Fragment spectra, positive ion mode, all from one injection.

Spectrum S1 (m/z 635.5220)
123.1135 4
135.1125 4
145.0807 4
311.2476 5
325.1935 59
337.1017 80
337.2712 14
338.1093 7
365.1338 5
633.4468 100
Tentative composition C39H71O6+. It comes off at 473 s.

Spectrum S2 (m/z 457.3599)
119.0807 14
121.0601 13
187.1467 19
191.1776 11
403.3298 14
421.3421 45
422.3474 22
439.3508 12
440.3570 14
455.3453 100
Neutral losses: H2O to 439.3508, 3 H2O to 403.3298. Candidate ion formulas, none certain: C25H49N2O5+ 0.58. Top candidate: [M+H]+ of C25H48N2O5. If C25H49N2O5+: assigned ions: 439.3508 C25H47N2O4+, 421.3421 C25H45N2O3+, 403.3298 C25H43N2O2+, 187.1467 C14H19+, 121.0601 C3H9N2O3+, 119.0807 C4H11N2O2+. It comes off at 506 s.

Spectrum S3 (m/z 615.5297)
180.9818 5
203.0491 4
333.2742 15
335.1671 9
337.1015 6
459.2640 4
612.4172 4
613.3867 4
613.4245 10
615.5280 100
Tentative composition C38H72NaO4+. It comes off at 511 s.

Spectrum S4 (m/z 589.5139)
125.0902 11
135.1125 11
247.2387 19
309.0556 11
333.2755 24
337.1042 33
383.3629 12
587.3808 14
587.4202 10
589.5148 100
Low-mass fragments fit 135.1125 C5H15N2O2+. It comes off at 515 s.

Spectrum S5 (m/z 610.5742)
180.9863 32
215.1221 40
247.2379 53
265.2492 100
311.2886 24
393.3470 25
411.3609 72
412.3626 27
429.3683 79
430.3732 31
Tentative composition C38H76NO4+. Much of the strong signal is not assigned to this ion. It comes off at 515 s.

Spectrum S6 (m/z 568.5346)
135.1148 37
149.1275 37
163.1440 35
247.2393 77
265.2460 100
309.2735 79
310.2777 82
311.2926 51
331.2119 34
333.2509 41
Low-mass fragments fit 149.1275 C6H17N2O2+. It comes off at 532 s.

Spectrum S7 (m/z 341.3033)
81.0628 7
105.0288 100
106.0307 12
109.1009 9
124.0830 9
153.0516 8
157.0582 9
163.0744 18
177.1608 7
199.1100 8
Tentative composition C21H41O3+. This ion alone may not settle the call. Much of the strong signal is not assigned to this ion. It comes off at 539 s.

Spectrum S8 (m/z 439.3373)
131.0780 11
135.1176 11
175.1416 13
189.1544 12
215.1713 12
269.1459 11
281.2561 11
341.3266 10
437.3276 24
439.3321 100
Unassigned. It comes off at 540 s.

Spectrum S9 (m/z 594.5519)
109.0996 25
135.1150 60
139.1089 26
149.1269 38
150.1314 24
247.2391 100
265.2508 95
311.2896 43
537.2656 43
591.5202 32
Tentative composition C38H73O4+. The selected precursor is its M+1 isotope peak. It comes off at 542 s.

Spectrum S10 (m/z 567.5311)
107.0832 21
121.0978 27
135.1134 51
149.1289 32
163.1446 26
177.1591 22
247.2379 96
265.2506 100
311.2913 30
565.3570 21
Tentative composition C36H71O4+. Much of the strong signal is not assigned to this ion. It comes off at 543 s.

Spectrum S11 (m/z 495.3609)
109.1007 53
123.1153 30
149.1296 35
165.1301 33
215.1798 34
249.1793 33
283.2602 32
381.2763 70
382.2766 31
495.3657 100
Low-mass fragments fit 109.1007 C8H13+. It comes off at 545 s.

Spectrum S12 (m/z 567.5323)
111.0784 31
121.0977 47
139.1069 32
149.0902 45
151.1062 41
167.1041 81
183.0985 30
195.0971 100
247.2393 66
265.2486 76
Tentative composition C36H71O4+. This ion alone may not settle the call. Much of the strong signal is not assigned to this ion. It comes off at 610 s.

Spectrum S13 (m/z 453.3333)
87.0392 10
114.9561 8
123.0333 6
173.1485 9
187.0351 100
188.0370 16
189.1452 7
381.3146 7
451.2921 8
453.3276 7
Tentative composition C28H46NaO3+. This ion alone may not settle the call. Estimated probability 0.68. It comes off at 652 s.
Peaks:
  187.0351 C9H8NaO3+
  381.3146 C27H41O+
  453.3276 C28H46NaO3+ (precursor)

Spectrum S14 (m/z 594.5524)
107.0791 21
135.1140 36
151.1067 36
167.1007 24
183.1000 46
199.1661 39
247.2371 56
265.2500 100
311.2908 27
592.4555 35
Tentative composition C38H73O4+. The selected precursor is its M+1 isotope peak. It comes off at 656 s.

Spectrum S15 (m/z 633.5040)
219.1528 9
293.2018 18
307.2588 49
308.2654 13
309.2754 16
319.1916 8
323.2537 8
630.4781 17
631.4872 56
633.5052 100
The ion is C37H70NaO6+. A better scan would help confirm this. It comes off at 672 s.

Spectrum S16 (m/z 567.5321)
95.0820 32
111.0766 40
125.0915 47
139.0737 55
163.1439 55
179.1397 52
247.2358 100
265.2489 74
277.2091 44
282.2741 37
Low-mass fragments fit 163.1439 C7H19N2O2+. It comes off at 673 s.

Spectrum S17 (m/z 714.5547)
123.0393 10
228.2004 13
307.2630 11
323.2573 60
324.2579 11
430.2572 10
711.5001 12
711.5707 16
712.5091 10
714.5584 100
Unassigned. It comes off at 673 s.

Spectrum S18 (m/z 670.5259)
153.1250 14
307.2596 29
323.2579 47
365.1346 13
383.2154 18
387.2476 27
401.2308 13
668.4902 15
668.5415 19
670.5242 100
No annotation. It comes off at 673 s.

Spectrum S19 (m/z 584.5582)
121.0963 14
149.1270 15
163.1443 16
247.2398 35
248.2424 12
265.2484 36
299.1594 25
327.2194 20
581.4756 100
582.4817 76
Ion C36H74NO4+, likely [M+NH4]+ of C36H70O4; structure open. Much of the strong signal is not assigned to this ion. It comes off at 686 s.

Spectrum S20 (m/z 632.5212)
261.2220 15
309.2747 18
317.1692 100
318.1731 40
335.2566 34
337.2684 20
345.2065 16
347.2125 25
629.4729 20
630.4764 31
Tentative composition C39H70NO5+. This ion alone may not settle the call. Much of the strong signal is not assigned to this ion. It comes off at 701 s.

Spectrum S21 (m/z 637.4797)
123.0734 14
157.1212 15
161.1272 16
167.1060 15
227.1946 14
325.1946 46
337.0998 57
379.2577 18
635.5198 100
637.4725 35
Tentative composition C39H66NaO5+. This ion alone may not settle the call. It comes off at 703 s.

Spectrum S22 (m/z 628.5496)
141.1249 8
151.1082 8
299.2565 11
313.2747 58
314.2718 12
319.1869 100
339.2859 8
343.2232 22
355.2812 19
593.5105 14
The ion is C37H74NO6+. Much of the strong signal is not assigned to this ion. It comes off at 719 s.

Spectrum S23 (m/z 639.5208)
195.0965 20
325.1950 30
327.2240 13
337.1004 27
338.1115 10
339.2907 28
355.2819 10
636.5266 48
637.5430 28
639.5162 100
No annotation. It comes off at 719 s.

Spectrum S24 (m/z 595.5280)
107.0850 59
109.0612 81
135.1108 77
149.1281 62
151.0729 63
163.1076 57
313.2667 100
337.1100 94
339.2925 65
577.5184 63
Tentative composition C37H71O5+. Much of the strong signal is not assigned to this ion. It comes off at 723 s.

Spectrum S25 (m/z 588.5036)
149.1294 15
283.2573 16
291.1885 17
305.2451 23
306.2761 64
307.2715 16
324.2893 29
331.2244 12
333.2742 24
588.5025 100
No annotation. It comes off at 724 s.

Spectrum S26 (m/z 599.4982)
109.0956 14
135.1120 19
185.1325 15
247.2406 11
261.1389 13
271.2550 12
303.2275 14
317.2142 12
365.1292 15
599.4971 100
Tentative composition C37H68NaO4+. This ion alone may not settle the call. It comes off at 767 s.

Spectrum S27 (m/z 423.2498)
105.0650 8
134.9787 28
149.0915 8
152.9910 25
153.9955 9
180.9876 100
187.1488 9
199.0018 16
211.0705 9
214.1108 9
Tentative composition C20H40O7P+. Much of the strong signal is not assigned to this ion. It comes off at 790 s.

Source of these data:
Species: Homo sapiens
MS platform: maXis
Study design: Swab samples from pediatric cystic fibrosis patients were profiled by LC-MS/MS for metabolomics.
Clinical group: pediatric cystic fibrosis
Method: maXis LC-MS/MS
Project: Pediatric CF samples
Accession: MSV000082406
